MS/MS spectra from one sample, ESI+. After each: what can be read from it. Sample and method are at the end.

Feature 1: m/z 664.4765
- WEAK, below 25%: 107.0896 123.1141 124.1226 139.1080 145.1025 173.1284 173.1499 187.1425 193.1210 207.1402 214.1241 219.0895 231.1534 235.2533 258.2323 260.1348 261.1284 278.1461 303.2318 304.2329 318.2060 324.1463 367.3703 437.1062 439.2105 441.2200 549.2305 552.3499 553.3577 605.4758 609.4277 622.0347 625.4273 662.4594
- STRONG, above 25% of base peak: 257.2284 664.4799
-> Tentative composition C38H66NO8+. A better scan would help confirm this. RT = 552 s

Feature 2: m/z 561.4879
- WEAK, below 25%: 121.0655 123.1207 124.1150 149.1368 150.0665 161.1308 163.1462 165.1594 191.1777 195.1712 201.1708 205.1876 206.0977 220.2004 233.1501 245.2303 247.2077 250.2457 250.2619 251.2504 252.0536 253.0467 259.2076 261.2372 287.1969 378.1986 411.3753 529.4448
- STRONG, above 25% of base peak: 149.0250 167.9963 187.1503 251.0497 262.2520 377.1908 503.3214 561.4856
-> Tentative composition C36H65O4+. Some main peaks are unassigned, so the spectrum may be mixed. RT = 553 s

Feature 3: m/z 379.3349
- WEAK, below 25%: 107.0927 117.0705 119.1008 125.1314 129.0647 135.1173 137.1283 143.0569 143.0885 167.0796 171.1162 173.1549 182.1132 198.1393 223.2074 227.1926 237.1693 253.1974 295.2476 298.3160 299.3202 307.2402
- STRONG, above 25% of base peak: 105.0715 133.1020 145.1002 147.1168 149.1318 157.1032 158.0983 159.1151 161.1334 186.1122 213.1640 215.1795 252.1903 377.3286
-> Tentative composition C28H43+. Some main peaks are unassigned, so the spectrum may be mixed. RT = 553 s

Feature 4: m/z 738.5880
- WEAK, below 25%: 97.1023 [C7H13+] 149.0414 157.1245 187.1445 215.1575 221.0812 [C12H13O4+] 222.0884 239.0626 247.2412 [C18H31+] 257.1015 [C12H17O6+] 259.2441 [C19H31+] 281.0513 282.2867 294.2715 295.1783 301.3124 [C19H41O2+] 338.3031 [C21H40NO2+] 366.3420 380.3499 [C24H46NO2+] 390.3405 396.3550 456.3375 559.5370 [C37H69NO2+•] 560.5374 [C37H70NO2+] 595.4633 597.5095 [C36H69O6+] 734.5034 736.4810 736.5375
- STRONG, above 25% of base peak: 193.0870 [C11H13O3+] 239.0925 [C12H15O5+] 276.2705 [C19H34N+] 277.2734 300.2913 [C18H38NO2+] 558.5228 [C37H68NO2+] 735.4976
-> Probably HexCer 37:3;O2, C43H79NO8, as [M+H]+. RT = 559 s

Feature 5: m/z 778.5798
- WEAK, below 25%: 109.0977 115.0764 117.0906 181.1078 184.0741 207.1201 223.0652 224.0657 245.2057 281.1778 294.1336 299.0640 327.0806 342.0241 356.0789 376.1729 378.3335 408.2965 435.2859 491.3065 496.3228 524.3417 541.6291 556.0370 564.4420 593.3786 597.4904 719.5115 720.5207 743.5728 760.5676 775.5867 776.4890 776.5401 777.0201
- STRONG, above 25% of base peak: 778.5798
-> Precursor loses C3H9N to 719.5115. Low-mass fragments fit 115.0764 C6H11O2+. RT = 560 s

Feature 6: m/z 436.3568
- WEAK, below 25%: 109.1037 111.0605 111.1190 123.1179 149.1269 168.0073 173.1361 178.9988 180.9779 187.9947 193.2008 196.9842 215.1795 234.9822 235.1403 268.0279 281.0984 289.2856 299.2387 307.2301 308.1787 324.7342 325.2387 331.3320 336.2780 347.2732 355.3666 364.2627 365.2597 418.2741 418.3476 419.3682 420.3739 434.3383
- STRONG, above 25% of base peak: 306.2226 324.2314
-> Tentative formulas, best first: C30H46NO+ 0.82. The first would be C30H45NO as [M+H]+. Under C30H46NO+: fragments: 418.3476 C30H44N+, 364.2627 C25H34NO+, 347.2732 C26H35+, 324.2314 C22H30NO+, 306.2226 C22H28N+, 299.2387 C21H31O+, 215.1795 C16H23+, 123.1179 C9H15+. RT = 564 s

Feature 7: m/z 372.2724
- WEAK, below 25%: 106.0600 121.0991 124.0196 125.0227 136.9871 148.0201 149.0288 [C8H7NS+•] 150.0387 162.0366 [C9H8NS+] 163.0344 176.0533 [C10H10NS+] 177.0581 177.0957 184.1082 190.0019 190.0705 204.0815 205.0866 218.1018 219.0950 231.0866 232.1151 [C14H18NS+] 246.1271 260.1454 [C16H22NS+] 274.1606 [C17H24NS+] 276.0583 276.1660 285.0134 288.1782 [C18H26NS+] 302.2013 313.2089 316.2099 [C20H30NS+] 317.2147 330.2148 331.2249
- STRONG, above 25% of base peak: 372.2731 [C24H38NS+ precursor]
-> Tentative composition C24H38NS+. A better scan would help confirm this. RT = 564 s.
Possible structures (probability): 2-[(Z)-heptadec-8-enyl]-1,3-benzothiazole, CCCCCCCCC=CCCCCCCCc1nc2ccccc2s1 as [M+H]+ 0.17; 1-dodecyl-3-(thiolan-1-ium-1-yl)indole, CCCCCCCCCCCCn1cc([S+]2CCCC2)c2ccccc21 as [M]+ 0.06; not listed 0.77

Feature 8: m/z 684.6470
- WEAK, below 25%: 109.1034 135.0800 [C9H11O+] 163.1461 165.1311 171.0791 173.1536 [C10H21O2+] 194.9958 198.2214 [C13H28N+] 224.0595 225.1309 252.2661 265.2280 265.2621 266.2585 270.2843 283.2788 284.2817 291.9486 301.2949 384.3865 [C24H50NO2+] 385.3462 440.4168 445.3094 546.5489 561.2408 629.4824 648.6350 648.6941 650.6404 668.6360 681.2949
- STRONG, above 25% of base peak: 264.2709 [C18H34N+] 282.2806 [C18H36NO+] 300.2911 [C18H38NO2+] 666.6467 667.6465
-> Tentatively the lipid Cer 42:0;O4 (C42H85NO5, [M+H]+). RT = 565 s

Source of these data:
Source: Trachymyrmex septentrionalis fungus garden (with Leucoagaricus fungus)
Acquired on: maXis
Study design: Fungus gardens of the ant Trachymyrmex septentrionalis were collected from colonies at several sites and extracted with dichloromethane-methanol. The study is a survey of fungus garden chemistry by LC-MS/MS, with solvent blanks and standard mixes as controls.
Run details: extract: dichloromethane-methanol 2:1; latitude and longitude as deposited: 33.08 N, 81.77 W; health: healthy; material: fungus garden; setting: Georgia (colony collection site); method: UPLC C18 reversed phase, maXis Q-TOF, ESI positive
Study: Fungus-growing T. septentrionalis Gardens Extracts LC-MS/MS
